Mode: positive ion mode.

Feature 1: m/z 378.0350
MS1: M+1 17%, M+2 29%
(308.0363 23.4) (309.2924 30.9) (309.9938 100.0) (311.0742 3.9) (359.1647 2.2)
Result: Likely inorganic or metal-containing ion. A better scan would help confirm this. It comes off at 24.4 min. Collision energy 35.

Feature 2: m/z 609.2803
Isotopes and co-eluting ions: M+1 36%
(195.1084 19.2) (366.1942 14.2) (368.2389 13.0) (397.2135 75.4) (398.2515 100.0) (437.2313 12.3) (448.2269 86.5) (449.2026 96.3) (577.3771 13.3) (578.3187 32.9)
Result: Tentative composition C33H41N2O9+. A better scan would help confirm this. It comes off at 24.4 min. Collision energy 35.
Peaks: 368.2389: C27H30N+; 448.2269: C31H30NO2+

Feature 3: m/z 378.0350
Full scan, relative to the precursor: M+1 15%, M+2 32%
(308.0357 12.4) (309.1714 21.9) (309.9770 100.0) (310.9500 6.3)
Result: Likely inorganic or metal-containing ion. A better scan would help confirm this. It comes off at 24.5 min. Collision energy 35.

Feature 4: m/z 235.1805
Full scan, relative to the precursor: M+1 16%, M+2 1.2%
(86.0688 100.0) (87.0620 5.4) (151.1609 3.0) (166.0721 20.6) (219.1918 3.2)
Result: Tentative composition C14H23N2O+. Some main peaks are unassigned, so the spectrum may be mixed. It comes off at 24.5 min. Collision energy 35.

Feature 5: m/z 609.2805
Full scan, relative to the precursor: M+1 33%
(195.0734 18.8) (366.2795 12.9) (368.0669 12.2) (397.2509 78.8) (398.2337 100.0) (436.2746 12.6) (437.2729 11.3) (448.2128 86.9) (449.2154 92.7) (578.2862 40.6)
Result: [M+H]+ of C33H40N2O9; best candidate, uncertain: Reserpine, COC(=O)C1C2CC3c4[nH]c5cc(OC)ccc5c4CCN3CC2CC(OC(=O)c2cc(OC)c(OC)c(OC)c2)C1OC. A better scan would help confirm this. It comes off at 24.5 min. Collision energy 35.
Candidates for C33H40N2O9 [M+H]+, with the chance of each: Reserpine, COC(=O)C1C2CC3c4[nH]c5cc(OC)ccc5c4CCN3CC2CC(OC(=O)c2cc(OC)c(OC)c(OC)c2)C1OC 57%; Methoserpidine, COC(=O)C1C2CC3c4[nH]c5ccc(OC)cc5c4CCN3CC2CC(OC(=O)c2cc(OC)c(OC)c(OC)c2)C1OC 20%; none of these 23%
Peaks: 366.2795: C25H36NO+; 398.2337: C24H32NO4+; 448.2128: C27H30NO5+

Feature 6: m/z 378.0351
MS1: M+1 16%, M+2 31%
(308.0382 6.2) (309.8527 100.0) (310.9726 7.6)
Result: Likely inorganic or metal-containing ion. It comes off at 24.5 min. Collision energy 35.

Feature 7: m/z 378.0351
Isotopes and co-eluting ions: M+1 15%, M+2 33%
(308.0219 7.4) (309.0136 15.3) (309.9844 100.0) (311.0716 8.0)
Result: Likely inorganic or metal-containing ion. It comes off at 24.5 min. Collision energy 35.

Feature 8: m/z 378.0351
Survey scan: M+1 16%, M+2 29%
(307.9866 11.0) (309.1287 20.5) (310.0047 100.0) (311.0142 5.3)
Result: Likely inorganic or metal-containing ion. A better scan would help confirm this. It comes off at 24.6 min. Collision energy 35.

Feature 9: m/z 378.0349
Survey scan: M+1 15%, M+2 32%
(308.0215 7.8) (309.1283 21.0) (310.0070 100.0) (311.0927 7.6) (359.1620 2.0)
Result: Likely inorganic or metal-containing ion. A better scan would help confirm this. It comes off at 24.6 min. Collision energy 35.

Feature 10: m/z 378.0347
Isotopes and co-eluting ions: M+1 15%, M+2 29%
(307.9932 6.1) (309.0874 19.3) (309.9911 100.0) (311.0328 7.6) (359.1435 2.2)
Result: Likely inorganic or metal-containing ion. A better scan would help confirm this. It comes off at 24.6 min. Collision energy 35.

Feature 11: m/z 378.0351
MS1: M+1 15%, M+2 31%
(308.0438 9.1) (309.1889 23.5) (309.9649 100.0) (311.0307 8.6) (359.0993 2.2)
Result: Likely inorganic or metal-containing ion. A better scan would help confirm this. It comes off at 24.7 min. Collision energy 35.

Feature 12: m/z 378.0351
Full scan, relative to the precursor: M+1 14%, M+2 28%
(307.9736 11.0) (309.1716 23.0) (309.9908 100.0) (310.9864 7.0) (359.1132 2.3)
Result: Likely inorganic or metal-containing ion. A better scan would help confirm this. It comes off at 24.7 min. Collision energy 35.

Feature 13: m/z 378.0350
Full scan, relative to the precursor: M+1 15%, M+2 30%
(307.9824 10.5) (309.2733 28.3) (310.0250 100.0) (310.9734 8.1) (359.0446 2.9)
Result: Likely inorganic or metal-containing ion. A better scan would help confirm this. It comes off at 24.7 min. Collision energy 35.

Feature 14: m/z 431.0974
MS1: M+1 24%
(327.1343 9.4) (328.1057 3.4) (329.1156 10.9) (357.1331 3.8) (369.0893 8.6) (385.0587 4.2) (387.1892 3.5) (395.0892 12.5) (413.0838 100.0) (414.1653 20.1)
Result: Tentative composition C21H19O10+. This ion alone may not settle the call. It comes off at 24.7 min. Collision energy 35.
Peaks: 385.0587: C19H13O9+; 413.0838: C21H17O9+

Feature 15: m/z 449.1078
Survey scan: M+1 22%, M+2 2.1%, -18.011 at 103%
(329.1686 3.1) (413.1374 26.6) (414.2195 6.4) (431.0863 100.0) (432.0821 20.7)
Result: Tentative composition C21H21O11+. A better scan would help confirm this. Some main peaks are unassigned, so the spectrum may be mixed. It comes off at 24.7 min. Collision energy 35.

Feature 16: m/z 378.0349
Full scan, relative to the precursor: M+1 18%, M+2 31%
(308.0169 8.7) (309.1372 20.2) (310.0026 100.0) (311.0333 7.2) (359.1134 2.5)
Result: Likely inorganic or metal-containing ion. A better scan would help confirm this. It comes off at 24.8 min. Collision energy 35.

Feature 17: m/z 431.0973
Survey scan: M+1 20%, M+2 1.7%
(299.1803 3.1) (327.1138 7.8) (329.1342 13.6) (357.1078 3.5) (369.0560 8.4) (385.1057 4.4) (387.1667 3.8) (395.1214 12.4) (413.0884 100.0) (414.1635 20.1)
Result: Tentative composition C21H19O10+. This ion alone may not settle the call. It comes off at 24.8 min. Collision energy 35.
Peaks: 413.0884: C21H17O9+

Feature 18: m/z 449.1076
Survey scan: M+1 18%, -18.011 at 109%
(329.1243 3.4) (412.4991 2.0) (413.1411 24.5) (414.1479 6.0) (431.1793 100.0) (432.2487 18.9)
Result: Tentative composition C21H21O11+. A better scan would help confirm this. Some main peaks are unassigned, so the spectrum may be mixed. It comes off at 24.8 min. Collision energy 35.

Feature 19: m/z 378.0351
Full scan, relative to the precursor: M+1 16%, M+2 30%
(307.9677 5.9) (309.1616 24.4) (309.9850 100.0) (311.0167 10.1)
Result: Likely inorganic or metal-containing ion. A better scan would help confirm this. It comes off at 24.8 min. Collision energy 35.

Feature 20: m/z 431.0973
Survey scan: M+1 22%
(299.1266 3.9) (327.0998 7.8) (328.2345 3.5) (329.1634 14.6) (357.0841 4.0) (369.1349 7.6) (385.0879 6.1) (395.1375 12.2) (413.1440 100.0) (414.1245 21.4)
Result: Tentative composition C21H19O10+. This ion alone may not settle the call. Some main peaks are unassigned, so the spectrum may be mixed. It comes off at 24.8 min. Collision energy 35.

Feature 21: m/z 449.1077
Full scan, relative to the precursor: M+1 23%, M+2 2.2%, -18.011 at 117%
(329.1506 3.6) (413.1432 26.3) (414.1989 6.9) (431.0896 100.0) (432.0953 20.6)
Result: Tentative composition C21H21O11+. Some main peaks are unassigned, so the spectrum may be mixed. It comes off at 24.8 min. Collision energy 35.

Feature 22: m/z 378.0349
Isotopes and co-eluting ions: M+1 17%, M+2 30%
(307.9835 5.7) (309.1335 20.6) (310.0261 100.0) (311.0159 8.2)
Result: Likely inorganic or metal-containing ion. A better scan would help confirm this. It comes off at 24.8 min. Collision energy 35.

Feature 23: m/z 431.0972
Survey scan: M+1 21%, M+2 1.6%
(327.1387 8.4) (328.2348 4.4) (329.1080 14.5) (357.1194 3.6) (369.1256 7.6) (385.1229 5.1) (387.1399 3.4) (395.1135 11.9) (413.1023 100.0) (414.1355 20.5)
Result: Tentative composition C21H19O10+. This ion alone may not settle the call. Some main peaks are unassigned, so the spectrum may be mixed. It comes off at 24.8 min. Collision energy 35.

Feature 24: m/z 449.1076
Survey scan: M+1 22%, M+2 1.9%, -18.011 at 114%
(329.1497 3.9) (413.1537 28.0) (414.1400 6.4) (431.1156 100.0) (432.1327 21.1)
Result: Tentative composition C21H21O11+. A better scan would help confirm this. Some main peaks are unassigned, so the spectrum may be mixed. It comes off at 24.8 min. Collision energy 35.

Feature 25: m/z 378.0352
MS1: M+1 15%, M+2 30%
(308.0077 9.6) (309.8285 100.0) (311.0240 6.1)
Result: Likely inorganic or metal-containing ion. A better scan would help confirm this. It comes off at 24.8 min. Collision energy 35.

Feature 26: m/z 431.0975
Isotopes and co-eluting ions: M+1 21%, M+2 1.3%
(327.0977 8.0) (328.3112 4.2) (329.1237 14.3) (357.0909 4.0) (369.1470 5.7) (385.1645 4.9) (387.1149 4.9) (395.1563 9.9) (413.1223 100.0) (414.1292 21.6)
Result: Tentative composition C21H19O10+. This ion alone may not settle the call. Some main peaks are unassigned, so the spectrum may be mixed. It comes off at 24.9 min. Collision energy 35.

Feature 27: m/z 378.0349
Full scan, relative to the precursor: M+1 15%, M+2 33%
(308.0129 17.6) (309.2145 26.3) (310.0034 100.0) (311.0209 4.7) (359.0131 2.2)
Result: Likely inorganic or metal-containing ion. A better scan would help confirm this. It comes off at 24.9 min. Collision energy 35.

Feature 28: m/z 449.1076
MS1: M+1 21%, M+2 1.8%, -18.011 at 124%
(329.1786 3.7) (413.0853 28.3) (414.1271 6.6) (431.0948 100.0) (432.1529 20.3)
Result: Tentative composition C21H21O11+. A better scan would help confirm this. It comes off at 24.9 min. Collision energy 35.
Peaks: 413.0853: C21H17O9+; 431.0948: C21H19O10+

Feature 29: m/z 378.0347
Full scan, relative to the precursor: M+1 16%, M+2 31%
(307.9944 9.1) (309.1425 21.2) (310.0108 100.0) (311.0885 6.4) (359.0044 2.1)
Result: Likely inorganic or metal-containing ion. A better scan would help confirm this. It comes off at 24.9 min. Collision energy 35.

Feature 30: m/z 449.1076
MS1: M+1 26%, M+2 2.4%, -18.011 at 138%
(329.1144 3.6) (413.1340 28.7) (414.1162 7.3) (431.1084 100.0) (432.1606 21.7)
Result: Tentative composition C21H21O11+. A better scan would help confirm this. Some main peaks are unassigned, so the spectrum may be mixed. It comes off at 24.9 min. Collision energy 35.

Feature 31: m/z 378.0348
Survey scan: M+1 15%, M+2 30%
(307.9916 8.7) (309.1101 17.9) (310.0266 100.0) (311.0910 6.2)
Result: Likely inorganic or metal-containing ion. A better scan would help confirm this. It comes off at 24.9 min. Collision energy 35.

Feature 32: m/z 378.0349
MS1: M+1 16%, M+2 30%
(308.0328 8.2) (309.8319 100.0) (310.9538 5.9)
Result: Likely inorganic or metal-containing ion. It comes off at 25.0 min. Collision energy 35.

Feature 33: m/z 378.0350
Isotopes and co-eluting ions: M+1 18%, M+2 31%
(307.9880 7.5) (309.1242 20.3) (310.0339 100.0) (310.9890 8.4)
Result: Likely inorganic or metal-containing ion. A better scan would help confirm this. It comes off at 25.0 min. Collision energy 35.

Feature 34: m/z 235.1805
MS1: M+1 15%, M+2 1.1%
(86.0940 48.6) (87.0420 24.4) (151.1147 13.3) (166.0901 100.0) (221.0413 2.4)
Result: Tentative composition C14H23N2O+. Some main peaks are unassigned, so the spectrum may be mixed. It comes off at 25.1 min. Collision energy 35.

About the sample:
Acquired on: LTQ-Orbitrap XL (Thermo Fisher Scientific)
Run details: blank or medium control
Project: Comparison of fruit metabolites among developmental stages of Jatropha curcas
